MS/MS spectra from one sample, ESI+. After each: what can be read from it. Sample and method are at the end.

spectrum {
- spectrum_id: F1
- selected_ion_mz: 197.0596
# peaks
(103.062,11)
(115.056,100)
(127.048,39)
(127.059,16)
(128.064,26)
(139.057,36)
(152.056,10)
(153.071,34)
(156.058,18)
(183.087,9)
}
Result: Ion formula probably C13H9O2+. Eluted at 0.7 min. CE 20.
Candidates for C13H8O2 [M+H]+, with the chance of each: benzo[c]chromen-9-one, O=c1ccc2coc3ccccc3c-2c1: 9% | 1-hydroxycyclopenta[b]naphthalen-3-one, O=C1C=C(O)c2cc3ccccc3cc21: 3% | other: 88%
Peak formulas, by exact mass: m/z 115.056 C9H7+ (C4H2O2 lost) | m/z 153.071 C12H9+ (CO2 lost)

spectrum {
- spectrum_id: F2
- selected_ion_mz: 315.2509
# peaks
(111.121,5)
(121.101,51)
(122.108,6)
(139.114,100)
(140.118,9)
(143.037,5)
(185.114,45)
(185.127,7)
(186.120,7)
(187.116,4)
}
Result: Ion formula C18H35O4+; adduct and structure open. Much of the strong signal is not assigned to this ion. Eluted at 2.3 min. CE 20.

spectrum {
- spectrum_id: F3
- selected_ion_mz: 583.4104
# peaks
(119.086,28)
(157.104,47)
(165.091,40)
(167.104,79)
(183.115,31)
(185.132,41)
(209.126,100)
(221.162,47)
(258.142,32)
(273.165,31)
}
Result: Ion formula probably C40H55O3+. This scan alone may not settle the call. Much of the strong signal is not assigned to this ion. Eluted at 2.4 min. CE 20.

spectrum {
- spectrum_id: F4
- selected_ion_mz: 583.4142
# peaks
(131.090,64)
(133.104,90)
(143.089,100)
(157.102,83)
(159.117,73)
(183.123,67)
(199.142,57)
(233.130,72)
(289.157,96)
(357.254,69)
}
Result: Ion formula probably C40H55O3+. This scan alone may not settle the call. Much of the strong signal is not assigned to this ion. Eluted at 2.4 min. CE 20.

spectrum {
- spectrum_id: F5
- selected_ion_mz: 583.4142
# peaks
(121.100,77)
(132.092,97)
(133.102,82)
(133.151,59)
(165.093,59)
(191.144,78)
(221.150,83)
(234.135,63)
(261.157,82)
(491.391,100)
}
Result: Ion formula probably C40H55O3+. This scan alone may not settle the call. Much of the strong signal is not assigned to this ion. Eluted at 2.4 min. CE 20.

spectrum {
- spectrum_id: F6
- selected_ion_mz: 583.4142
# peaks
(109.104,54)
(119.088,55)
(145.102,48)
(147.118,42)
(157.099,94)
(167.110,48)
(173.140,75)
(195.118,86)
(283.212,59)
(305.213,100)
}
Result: Tentatively violaxanthin, CC(C=CC=C(C)C=CC12OC1(C)CC(O)CC2(C)C)=CC=CC=C(C)C=CC=C(C)C=CC12OC1(C)CC(O)CC2(C)C or a related isomer (C40H56O4, [M+H-H2O]+). Much of the strong signal is not assigned to this ion. Eluted at 2.5 min. CE 20.

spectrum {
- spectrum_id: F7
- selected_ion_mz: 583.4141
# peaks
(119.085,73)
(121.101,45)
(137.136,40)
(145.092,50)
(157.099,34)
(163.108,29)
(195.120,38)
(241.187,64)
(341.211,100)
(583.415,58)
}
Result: Tentatively violaxanthin, CC(C=CC=C(C)C=CC12OC1(C)CC(O)CC2(C)C)=CC=CC=C(C)C=CC=C(C)C=CC12OC1(C)CC(O)CC2(C)C or a related isomer (C40H56O4, [M+H-H2O]+). Much of the strong signal is not assigned to this ion. Eluted at 2.5 min. CE 20.

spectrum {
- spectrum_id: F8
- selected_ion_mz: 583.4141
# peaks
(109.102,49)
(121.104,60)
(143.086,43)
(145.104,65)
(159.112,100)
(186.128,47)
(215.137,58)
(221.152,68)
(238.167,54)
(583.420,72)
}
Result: Ion formula probably C40H55O3+. This scan alone may not settle the call. Much of the strong signal is not assigned to this ion. Eluted at 2.5 min. CE 20.

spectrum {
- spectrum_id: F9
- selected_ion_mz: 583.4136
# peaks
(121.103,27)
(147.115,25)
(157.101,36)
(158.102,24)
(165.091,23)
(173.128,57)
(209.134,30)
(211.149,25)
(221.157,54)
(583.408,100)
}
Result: Ion formula probably C40H55O3+. Eluted at 2.5 min. CE 20.

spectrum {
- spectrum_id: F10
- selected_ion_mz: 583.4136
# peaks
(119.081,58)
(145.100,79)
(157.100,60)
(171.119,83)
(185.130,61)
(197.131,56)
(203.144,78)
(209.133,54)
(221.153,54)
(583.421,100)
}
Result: Ion formula probably C40H55O3+. Much of the strong signal is not assigned to this ion. Eluted at 2.5 min. CE 20.

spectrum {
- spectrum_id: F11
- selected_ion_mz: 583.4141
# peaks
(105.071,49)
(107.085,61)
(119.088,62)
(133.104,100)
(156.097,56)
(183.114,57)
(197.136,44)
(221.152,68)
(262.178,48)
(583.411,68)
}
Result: Ion formula probably C40H55O3+. Much of the strong signal is not assigned to this ion. Eluted at 2.5 min. CE 20.

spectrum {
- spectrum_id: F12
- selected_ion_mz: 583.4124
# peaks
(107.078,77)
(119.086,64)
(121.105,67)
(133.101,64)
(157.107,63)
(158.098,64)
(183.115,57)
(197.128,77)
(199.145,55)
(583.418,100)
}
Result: Ion formula probably C40H55O3+. Much of the strong signal is not assigned to this ion. Eluted at 2.5 min. CE 20.

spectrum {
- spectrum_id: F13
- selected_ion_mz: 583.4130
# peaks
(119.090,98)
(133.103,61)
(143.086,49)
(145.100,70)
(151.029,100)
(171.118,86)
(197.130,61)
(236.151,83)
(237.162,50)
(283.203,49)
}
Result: Ion formula probably C40H55O3+. Eluted at 2.6 min. CE 20.

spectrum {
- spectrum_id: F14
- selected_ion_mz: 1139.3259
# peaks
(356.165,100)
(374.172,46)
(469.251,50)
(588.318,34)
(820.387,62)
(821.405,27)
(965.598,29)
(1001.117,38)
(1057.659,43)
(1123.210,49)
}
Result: Reads as multiply charged ion. This ion alone may not settle the call. The spectrum may be mixed. Eluted at 2.6 min. CE 20.

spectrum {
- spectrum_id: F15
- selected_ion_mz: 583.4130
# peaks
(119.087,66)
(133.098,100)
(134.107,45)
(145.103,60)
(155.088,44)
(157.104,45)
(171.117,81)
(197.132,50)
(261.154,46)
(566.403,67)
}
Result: Ion formula probably C40H55O3+. Much of the strong signal is not assigned to this ion. Eluted at 2.6 min. CE 20.

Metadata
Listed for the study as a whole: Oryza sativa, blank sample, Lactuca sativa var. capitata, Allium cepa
Instrument: Waters Xevo G2 Q-Tof
Sample: tissue: leaf, stem; organism: Glebionis coronaria; growth med: soil (promix and vermiculite)
Data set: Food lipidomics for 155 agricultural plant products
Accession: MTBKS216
